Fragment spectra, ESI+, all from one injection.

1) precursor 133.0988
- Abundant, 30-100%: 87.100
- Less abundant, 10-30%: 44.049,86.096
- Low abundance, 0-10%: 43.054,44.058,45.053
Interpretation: Small ions: 86.096 C5H12N+, 44.049 C2H6N+. Often a marker: 86.096 (leucine or isoleucine immonium); isomers are possible. No confident formula. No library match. The spectrum may be mixed. Eluted at 5.0 min. Energy setting: 50.

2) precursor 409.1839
- Abundant, 30-100%: 86.096 [C5H12N+],120.081 [C8H10N+],121.084
- Less abundant, 10-30%: 70.065 [C4H8N+],87.100,233.164 [C14H21N2O+],234.169 [C11H24NO4+]
- Low abundance, 0-10%: 174.835
Interpretation: Likely formula C17H30N4O5 ([M+K]+, ion C17H30KN4O5+). Another ion of the same compound would help confirm this. Estimated probability 0.76. Eluted at 5.0 min. Energy setting: 50.

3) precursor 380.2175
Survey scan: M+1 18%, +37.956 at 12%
- Abundant, 30-100%: 72.081 [C4H10N+],136.076 [C8H10NO+]
- Less abundant, 10-30%: 91.054 [C7H7+]
- Low abundance, 0-10%: 55.054 [C4H7+],119.049 [C8H7O+],235.145 [C13H19N2O2+],281.150
Interpretation: [M+H]+ of C19H29N3O5; a weak lead is Tyr-Val-Val, CC(C)C(NC(=O)C(NC(=O)C(N)Cc1ccc(O)cc1)C(C)C)C(=O)O or something close to it. Estimated probability 0.52. Eluted at 5.0 min. Energy setting: 50.
Possible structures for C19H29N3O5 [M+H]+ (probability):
- Val-tyr-val, CC(C)C(N)C(=O)NC(Cc1ccc(O)cc1)C(=O)NC(C(=O)O)C(C)C 23%
- Tyr-Val-Val, CC(C)C(NC(=O)C(NC(=O)C(N)Cc1ccc(O)cc1)C(C)C)C(=O)O 7%
- none of these 70%

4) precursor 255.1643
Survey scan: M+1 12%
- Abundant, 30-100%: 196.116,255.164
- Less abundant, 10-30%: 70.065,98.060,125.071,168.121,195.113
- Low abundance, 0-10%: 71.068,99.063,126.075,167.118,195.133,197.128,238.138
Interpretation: Ion formula C11H20N5O2+; adduct and structure open. The selected precursor is its M+1 isotope peak. Eluted at 5.0 min. Energy setting: 50.

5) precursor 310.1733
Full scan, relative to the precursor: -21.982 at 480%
- Abundant, 30-100%: 197.091,211.105 [C8H16N2NaO3+],310.173 [C13H25N3NaO4+ precursor]
- Less abundant, 10-30%: 98.119,99.102,128.997,140.068 [C5H11NNaO2+],174.206
- Low abundance, 0-10%: 154.084 [C6H13NNaO2+]
Interpretation: Likely formula C13H25N3O4 ([M+Na]+, ion C13H25N3NaO4+). A better scan would help confirm this. Estimated probability 0.92. Eluted at 4.9 min. Energy setting: 50.

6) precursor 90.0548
- Abundant, 30-100%: 44.049 [C2H6N+]
- Low abundance, 0-10%: 90.055 [C3H8NO2+ precursor]
Interpretation: Ion formula C3H8NO2+; adduct and structure open. A better scan would help confirm this. Estimated probability 0.98. Eluted at 5.0 min. Energy setting: 50.
Possible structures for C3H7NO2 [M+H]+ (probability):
- Alanine, CC(N)C(=O)O 23%
- Sarcosine, CNCC(=O)O 3%
- beta-Alanine, NCCC(=O)O 3%
- none of these 71%

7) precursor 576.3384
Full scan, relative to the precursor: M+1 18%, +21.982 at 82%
- Abundant, 30-100%: 70.065 [C4H8N+],72.081 [C4H10N+],197.129 [C10H17N2O2+],256.178,555.226
Interpretation: Likely formula C29H45N5O7 ([M+H]+, ion C29H46N5O7+). A better scan would help confirm this. Estimated probability 0.75. Eluted at 5.0 min. Energy setting: 50.

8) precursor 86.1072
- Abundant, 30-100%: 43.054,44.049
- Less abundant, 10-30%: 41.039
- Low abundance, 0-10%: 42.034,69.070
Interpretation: Small ions: 43.054 C3H7+. No confident formula. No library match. The spectrum may be mixed. Eluted at 5.0 min. Energy setting: 50.

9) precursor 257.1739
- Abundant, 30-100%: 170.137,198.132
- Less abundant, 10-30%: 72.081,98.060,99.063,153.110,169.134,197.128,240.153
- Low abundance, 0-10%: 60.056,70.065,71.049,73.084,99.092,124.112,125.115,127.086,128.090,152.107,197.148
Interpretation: Small ions: 124.112 C8H14N+, 72.081 C4H10N+, 71.049 C4H7O+, 70.065 C4H8N+. No confident formula. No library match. The spectrum may be mixed. Eluted at 4.9 min. Energy setting: 50.

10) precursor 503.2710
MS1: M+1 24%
- Abundant, 30-100%: 84.044 [C4H6NO+],86.096 [C5H12N+],132.101 [C6H14NO2+]
- Low abundance, 0-10%: 112.112 [C7H14N+],435.018
Interpretation: Ion formula probably C22H39N4O9+. Estimated probability 0.74. Eluted at 5.0 min. Energy setting: 50.

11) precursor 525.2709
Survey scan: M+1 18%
- Abundant, 30-100%: 70.065 [C4H8N+],270.114 [C19H14N2+•]
- Less abundant, 10-30%: 92.924,127.087 [C6H11N2O+],180.029 [C8H6NO4+],254.750,291.823,390.309,500.188
Interpretation: Ion formula probably C28H37N4O6+. Estimated probability 0.73. Eluted at 5.0 min. Energy setting: 50.

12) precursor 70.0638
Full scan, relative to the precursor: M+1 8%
- Abundant, 30-100%: 70.065 [C4H8N+ precursor]
- Low abundance, 0-10%: 41.039 [C3H5+],43.054 [C3H7+],68.049
Interpretation: Ion formula probably C4H8N+. Estimated probability 0.88. Eluted at 5.0 min. Energy setting: 50.

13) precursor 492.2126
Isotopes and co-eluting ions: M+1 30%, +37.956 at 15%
- Abundant, 30-100%: 120.081 [C8H10N+],136.076 [C8H10NO+]
- Less abundant, 10-30%: 91.054 [C7H7+],119.049 [C8H7O+],283.146
- Low abundance, 0-10%: 103.054
Interpretation: [M+H]+ of C27H29N3O6; a weak lead is Phe-Tyr-Tyr, NC(Cc1ccccc1)C(=O)NC(Cc1ccc(O)cc1)C(=O)NC(Cc1ccc(O)cc1)C(=O)O or something close to it. Estimated probability 0.53. Eluted at 5.0 min. Energy setting: 50.
Possible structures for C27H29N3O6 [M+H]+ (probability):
- Tyr-Phe-Tyr, NC(Cc1ccc(O)cc1)C(=O)NC(Cc1ccccc1)C(=O)NC(Cc1ccc(O)cc1)C(=O)O 26%
- Phe-Tyr-Tyr, NC(Cc1ccccc1)C(=O)NC(Cc1ccc(O)cc1)C(=O)NC(Cc1ccc(O)cc1)C(=O)O 19%
- none of these 55%

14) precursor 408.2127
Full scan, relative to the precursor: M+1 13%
- Abundant, 30-100%: 86.096 [C5H12N+],120.081 [C8H10N+]
- Less abundant, 10-30%: 233.165 [C14H21N2O+]
- Low abundance, 0-10%: 70.065,84.045,148.061
Interpretation: Likely formula C20H29N3O6 ([M+H]+, ion C20H30N3O6+). Class: Polypeptides. Estimated probability 0.97. Eluted at 4.9 min. Energy setting: 50.
Possible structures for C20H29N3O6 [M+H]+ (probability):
- Leu-Phe-Glu, CC(C)CC(N)C(=O)NC(Cc1ccccc1)C(=O)NC(CCC(=O)O)C(=O)O 28%
- Ile-Phe-Glu, CCC(C)C(N)C(=O)NC(Cc1ccccc1)C(=O)NC(CCC(=O)O)C(=O)O 17%
- none of these 55%

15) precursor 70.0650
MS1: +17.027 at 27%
- Abundant, 30-100%: 70.065 [C4H8N+ precursor]
- Low abundance, 0-10%: 41.038 [C3H5+],43.054 [C3H7+],68.049
Interpretation: Ion formula C4H8N+; adduct and structure open. Estimated probability 0.99. Eluted at 5.0 min. Energy setting: 50.

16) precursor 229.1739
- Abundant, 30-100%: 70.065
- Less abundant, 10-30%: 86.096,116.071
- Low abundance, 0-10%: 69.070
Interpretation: Ion formula C11H22N3O2+; adduct and structure open. The selected precursor is its M+1 isotope peak. Estimated probability 0.94. The spectrum may be mixed. Eluted at 5.0 min. Energy setting: 50.

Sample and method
Instrument: Thermo Orbitrap Exploris 240
Run type: pooled QC
Run details: material: Bacterial cells
Title: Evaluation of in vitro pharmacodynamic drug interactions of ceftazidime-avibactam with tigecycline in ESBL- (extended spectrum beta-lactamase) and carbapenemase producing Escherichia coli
